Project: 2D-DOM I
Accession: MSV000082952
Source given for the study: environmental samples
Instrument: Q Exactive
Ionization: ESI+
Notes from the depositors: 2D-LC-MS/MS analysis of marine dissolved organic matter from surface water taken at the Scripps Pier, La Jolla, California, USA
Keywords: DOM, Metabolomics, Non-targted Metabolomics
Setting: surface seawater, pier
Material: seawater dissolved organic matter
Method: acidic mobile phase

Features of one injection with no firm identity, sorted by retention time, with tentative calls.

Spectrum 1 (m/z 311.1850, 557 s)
large: 181.0861 [C10H13O3+], 209.1174 [C12H17O3+], 237.1122 [C13H17O4+ loss of C4H10O], 293.1699
medium: 109.1016 [C8H13+], 111.0808 [C7H11O+], 127.1121 [C8H15O+], 155.1067 [C9H15O2+], 233.1535 [C15H21O2+ loss of C2H6O3], 251.1277 [C14H19O4+ loss of C3H8O], 255.1233 [C13H19O5+ loss of C4H8], 265.1705, 293.2075, 311.1855 [precursor]
Annotation: C17H27O5+; most likely C17H26O5 as [M+H]+. No structure assigned. Estimated probability 0.84.

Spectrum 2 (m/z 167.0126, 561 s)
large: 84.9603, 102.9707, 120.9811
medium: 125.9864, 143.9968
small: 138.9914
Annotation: Reads as inorganic or metal-containing ion. Estimated probability 0.80.

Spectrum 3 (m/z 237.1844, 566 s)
large: 109.1015 [C8H13+], 121.1015 [C9H13+], 147.1168 [C11H15+ loss of C4H10O2], 149.1322 [C11H17+ loss of C4H8O2], 179.1434 [C12H19O+ loss of C3H6O], 196.1233, 201.1640 [C15H21+ loss of 2 H2O], 219.1741 [C15H23O+ loss of H2O], 237.1836 [precursor]
medium: 107.0859 [C8H11+], 127.1120 [C8H15O+], 149.0963 [C10H13O+ loss of C5H12O], 175.1487 [C13H19+ loss of C2H6O2], 195.1214
Annotation: C15H25O2+; most likely C15H24O2 as [M+H]+. No structure assigned. Estimated probability 0.95.
